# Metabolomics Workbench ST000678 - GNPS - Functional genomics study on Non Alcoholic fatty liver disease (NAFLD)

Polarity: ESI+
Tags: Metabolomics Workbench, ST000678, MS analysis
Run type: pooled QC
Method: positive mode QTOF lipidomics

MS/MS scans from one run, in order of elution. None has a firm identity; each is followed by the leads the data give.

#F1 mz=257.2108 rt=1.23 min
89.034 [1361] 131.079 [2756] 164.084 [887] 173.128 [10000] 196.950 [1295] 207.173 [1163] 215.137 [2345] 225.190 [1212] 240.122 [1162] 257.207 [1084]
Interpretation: Unknown.

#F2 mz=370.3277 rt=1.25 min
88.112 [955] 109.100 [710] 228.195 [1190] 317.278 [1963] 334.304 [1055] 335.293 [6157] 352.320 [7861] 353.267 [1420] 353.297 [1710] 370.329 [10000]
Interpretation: Low-mass fragments fit 109.100 C8H13+, 88.112 C5H14N+.

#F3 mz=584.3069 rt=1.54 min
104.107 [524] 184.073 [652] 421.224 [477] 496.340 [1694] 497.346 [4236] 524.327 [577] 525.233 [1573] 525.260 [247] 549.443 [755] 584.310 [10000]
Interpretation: Precursor loses C3H9N to 525.233. Low-mass fragments fit 104.107 C5H14NO+.

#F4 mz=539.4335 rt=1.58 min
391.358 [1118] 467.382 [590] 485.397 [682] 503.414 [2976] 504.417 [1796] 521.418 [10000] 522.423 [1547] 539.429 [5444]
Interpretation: Ion C32H59O6+, likely [M+H]+ of C32H58O6; structure open. Estimated probability 0.71.
Ranked candidates for C32H58O6 [M+H]+: 13,20-dioxodotriacontanedioic acid, O=C(O)CCCCCCCCCCCC(=O)CCCCCCC(=O)CCCCCCCCCCCC(=O)O (0.11); none of these (0.89)
Peaks: m/z 539.429 C32H59O6+ precursor; m/z 521.418 C32H57O5+ (H2O lost); m/z 504.417 C32H56O4+•; m/z 485.397 C32H53O3+ (3 H2O lost); m/z 391.358 C26H47O2+

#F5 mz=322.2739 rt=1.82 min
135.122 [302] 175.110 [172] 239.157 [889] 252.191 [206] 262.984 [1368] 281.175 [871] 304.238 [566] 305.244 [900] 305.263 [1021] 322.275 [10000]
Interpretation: The ion is C20H36NO2+.

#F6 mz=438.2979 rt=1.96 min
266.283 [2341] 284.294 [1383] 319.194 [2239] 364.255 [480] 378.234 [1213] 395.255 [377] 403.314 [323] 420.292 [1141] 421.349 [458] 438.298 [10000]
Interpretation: Candidate ion formulas, none certain: C28H40NO3+, score 0.17.

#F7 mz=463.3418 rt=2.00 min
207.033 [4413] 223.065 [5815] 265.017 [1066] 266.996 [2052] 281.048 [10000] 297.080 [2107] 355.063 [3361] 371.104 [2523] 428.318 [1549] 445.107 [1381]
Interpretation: Ion C28H47O5+, likely [M+H]+ of C28H46O5; structure open. Much of the strong signal is not assigned to this ion.

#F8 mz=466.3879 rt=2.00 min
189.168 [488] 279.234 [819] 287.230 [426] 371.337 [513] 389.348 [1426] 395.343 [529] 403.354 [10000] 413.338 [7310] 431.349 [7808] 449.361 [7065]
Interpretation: Precursor loses NH3 to 449.361, H2O + NH3 to 431.349.

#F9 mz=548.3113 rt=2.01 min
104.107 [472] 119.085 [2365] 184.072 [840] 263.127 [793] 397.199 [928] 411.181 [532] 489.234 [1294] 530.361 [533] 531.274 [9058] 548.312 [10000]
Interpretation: Candidate ion formulas, none certain: C32H42N3O5+, score 0.16. Low-mass fragments fit 119.085 C9H11+, 104.107 C5H14NO+.

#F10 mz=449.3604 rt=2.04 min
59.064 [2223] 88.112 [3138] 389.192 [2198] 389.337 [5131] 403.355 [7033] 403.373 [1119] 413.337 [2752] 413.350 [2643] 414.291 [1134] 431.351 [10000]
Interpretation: Precursor loses H2O to 431.351, CH2O2 to 403.355. Low-mass fragments fit 88.112 C5H14N+.

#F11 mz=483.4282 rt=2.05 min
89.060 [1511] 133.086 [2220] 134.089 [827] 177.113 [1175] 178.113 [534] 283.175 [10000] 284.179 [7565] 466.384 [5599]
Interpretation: Low-mass fragments fit 133.086 C6H13O3+, 89.060 C4H9O2+. Commonly read as 133.086 (polyethylene glycol unit), 89.060 (polyethylene glycol unit), though other structures fit.

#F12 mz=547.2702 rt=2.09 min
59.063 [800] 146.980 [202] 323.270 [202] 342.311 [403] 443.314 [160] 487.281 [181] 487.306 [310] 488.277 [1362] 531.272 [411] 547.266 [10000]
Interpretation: Best ion formula, uncertain: C25H45N2O7P2+. Another ion of the same compound would help confirm this.

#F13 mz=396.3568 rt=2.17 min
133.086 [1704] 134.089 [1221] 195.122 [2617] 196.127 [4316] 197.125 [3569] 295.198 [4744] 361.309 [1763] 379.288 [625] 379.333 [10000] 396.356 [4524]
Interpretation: Low-mass fragments fit 133.086 C6H13O3+. Commonly read as 133.086 (polyethylene glycol unit), though other structures fit.

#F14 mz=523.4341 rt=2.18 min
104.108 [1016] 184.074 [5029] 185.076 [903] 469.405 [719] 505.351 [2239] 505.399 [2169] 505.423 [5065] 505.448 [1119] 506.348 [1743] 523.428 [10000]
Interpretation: Precursor loses H2O to 505.423. Low-mass fragments fit 104.108 C5H14NO+. Commonly read as 104.108 (choline), though other structures fit.

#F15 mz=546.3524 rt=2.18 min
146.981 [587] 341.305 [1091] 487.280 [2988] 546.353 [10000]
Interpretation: Probably LPC 18:0, C26H54NO7P, as [M+Na]+. Estimated probability 0.74.
Peaks: m/z 546.353 C26H54NNaO7P+ precursor; m/z 487.280 C23H45NaO7P+ (C3H9N lost); m/z 341.305 C21H41O3+; m/z 146.981 C2H5NaO4P+

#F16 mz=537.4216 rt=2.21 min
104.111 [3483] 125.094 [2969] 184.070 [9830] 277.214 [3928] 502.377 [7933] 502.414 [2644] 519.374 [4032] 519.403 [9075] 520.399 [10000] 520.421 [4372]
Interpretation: Unknown.

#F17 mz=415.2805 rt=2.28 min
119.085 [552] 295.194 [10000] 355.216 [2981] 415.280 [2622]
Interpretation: Candidate ion formulas, none certain: C21H39N2O6+, score 0.08. Low-mass fragments fit 119.085 C9H11+.

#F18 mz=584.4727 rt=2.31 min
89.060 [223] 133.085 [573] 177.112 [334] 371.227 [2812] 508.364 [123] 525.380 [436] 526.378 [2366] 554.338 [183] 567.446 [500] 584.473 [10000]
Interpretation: [M+NH4]+ of C30H62O9; a weak lead is CCCCCCCCCCCCCCOCCOCCOCCOCCOCCOCCOCCOCCO or something close to it. Estimated probability 0.51.
Ranked candidates for C30H62O9 [M+NH4]+: CCCCCCCCCCCCCCOCCOCCOCCOCCOCCOCCOCCOCCO (0.39); CCCCCCCCCCCCC(C)OCCOCCOCCOCCOCCOCCOCCOCCO (in silico) (0.05); none of these (0.56)
Peaks: m/z 584.473 C30H66NO9+ precursor; m/z 567.446 C30H63O9+ (NH3 lost); m/z 371.227 C16H35O9+; m/z 177.112 C8H17O4+; m/z 133.085 C6H13O3+; m/z 89.060 C4H9O2+

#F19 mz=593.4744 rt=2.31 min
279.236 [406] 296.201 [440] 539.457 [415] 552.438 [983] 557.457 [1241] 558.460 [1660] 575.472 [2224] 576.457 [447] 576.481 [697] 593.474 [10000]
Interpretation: Best ion formula, uncertain: C36H65O6+. This spectrum alone may not be enough to confirm it.

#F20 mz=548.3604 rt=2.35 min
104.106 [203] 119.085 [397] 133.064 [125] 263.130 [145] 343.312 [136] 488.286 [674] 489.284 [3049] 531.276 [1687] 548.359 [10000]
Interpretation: Low-mass fragments fit 119.085 C9H11+, 104.106 C5H14NO+.

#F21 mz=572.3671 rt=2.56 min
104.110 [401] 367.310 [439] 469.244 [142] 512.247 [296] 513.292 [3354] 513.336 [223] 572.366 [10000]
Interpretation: Probably LPC 20:1, C28H56NO7P, as [M+Na]+. Another ion of the same compound would help confirm this. Estimated probability 0.80.
Peaks: m/z 572.366 C28H56NNaO7P+ precursor; m/z 513.336 C28H50O6P+ (H6NNaO lost); m/z 513.292 C25H47NaO7P+ (C3H9N lost)

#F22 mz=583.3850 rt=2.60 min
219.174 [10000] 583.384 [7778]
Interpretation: Best ion formula, uncertain: C33H51N4O5+. Estimated probability 0.57.
Ranked candidates for C33H47N3O5 [M+NH4]+: CC(C)(C)c1cc(Cn2c(=O)[nH]c(=O)n(Cc3cc(C(C)(C)C)c(O)c(C(C)(C)C)c3)c2=O)cc(C(C)(C)C)c1O (0.46); none of these (0.54)
Peaks: m/z 583.384 C33H51N4O5+ precursor; m/z 219.174 C15H23O+

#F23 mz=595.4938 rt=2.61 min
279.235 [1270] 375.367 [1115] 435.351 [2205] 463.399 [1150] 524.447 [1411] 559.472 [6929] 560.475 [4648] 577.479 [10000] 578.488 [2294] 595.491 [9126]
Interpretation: Best ion formula, uncertain: C36H67O6+. This spectrum alone may not be enough to confirm it. Estimated probability 0.64.
Peaks: m/z 595.491 C36H67O6+ precursor; m/z 578.488 C36H66O5+•; m/z 577.479 C36H65O5+ (H2O lost); m/z 559.472 C36H63O4+ (2 H2O lost); m/z 463.399 C26H55O6+

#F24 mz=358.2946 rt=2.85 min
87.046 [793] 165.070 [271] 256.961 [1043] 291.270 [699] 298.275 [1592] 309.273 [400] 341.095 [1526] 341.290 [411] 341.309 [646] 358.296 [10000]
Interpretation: Best ion formula, uncertain: C20H40NO4+.

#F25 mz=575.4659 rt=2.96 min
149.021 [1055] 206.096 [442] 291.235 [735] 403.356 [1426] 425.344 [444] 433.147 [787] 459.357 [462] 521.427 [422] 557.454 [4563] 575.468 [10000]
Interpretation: Best ion formula, uncertain: C36H63O5+. Estimated probability 0.54.
Peaks: m/z 575.468 C36H63O5+ precursor; m/z 557.454 C36H61O4+ (H2O lost); m/z 403.356 C27H47O2+

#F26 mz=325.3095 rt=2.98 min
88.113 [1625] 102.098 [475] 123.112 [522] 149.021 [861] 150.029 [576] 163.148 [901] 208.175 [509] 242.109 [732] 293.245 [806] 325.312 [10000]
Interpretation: Low-mass fragments fit 88.113 C5H14N+.

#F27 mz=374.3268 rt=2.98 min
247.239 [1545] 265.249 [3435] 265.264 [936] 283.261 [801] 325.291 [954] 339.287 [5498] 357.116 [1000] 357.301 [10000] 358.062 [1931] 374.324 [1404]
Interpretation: Probably MG 18:1, C21H40O4, as [M+NH4]+. A better scan would help confirm this. Estimated probability 0.86.
Peaks: m/z 374.324 C21H44NO4+ precursor; m/z 357.301 C21H41O4+ (NH3 lost); m/z 339.287 C21H39O3+ (H2O + NH3 lost)

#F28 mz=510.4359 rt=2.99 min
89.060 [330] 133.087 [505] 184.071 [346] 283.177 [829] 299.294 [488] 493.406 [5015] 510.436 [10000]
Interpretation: Best ion formula, uncertain: C27H60NO7+. This spectrum alone may not be enough to confirm it.

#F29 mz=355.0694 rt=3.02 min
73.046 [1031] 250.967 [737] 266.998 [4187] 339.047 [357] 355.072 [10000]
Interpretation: Reads as siloxane background ion. Estimated probability 0.95.

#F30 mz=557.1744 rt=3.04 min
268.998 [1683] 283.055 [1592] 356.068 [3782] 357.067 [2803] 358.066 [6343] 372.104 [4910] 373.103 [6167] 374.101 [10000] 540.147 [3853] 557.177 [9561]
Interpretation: Candidate ion formulas, none certain: C31H29N2O6S+, score 0.16. Precursor loses NH3 to 540.147.

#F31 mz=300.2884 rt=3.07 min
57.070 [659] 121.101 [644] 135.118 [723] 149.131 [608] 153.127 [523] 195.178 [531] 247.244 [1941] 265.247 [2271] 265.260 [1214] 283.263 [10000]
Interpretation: Best ion formula, uncertain: C18H38NO2+. Another ion of the same compound would help confirm this. Estimated probability 0.79.
Peaks: m/z 283.263 C18H35O2+ (NH3 lost); m/z 153.127 C10H17O+; m/z 121.101 C9H13+; m/z 57.070 C4H9+

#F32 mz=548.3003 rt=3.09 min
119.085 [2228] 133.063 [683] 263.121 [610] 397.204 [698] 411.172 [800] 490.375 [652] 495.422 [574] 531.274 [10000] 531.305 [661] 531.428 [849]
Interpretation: Precursor loses NH3 to 531.274. Low-mass fragments fit 119.085 C9H11+.

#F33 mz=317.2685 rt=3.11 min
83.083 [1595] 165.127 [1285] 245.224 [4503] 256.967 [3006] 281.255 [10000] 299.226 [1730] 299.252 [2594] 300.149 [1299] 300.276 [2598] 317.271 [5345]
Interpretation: Ion C18H37O4+, likely [M+H]+ of C18H36O4; structure open.

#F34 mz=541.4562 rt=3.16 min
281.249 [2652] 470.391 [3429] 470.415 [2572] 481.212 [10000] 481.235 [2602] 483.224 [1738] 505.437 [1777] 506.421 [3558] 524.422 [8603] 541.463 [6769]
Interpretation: Precursor loses H2O + NH3 to 506.421, 2 H2O to 505.437.
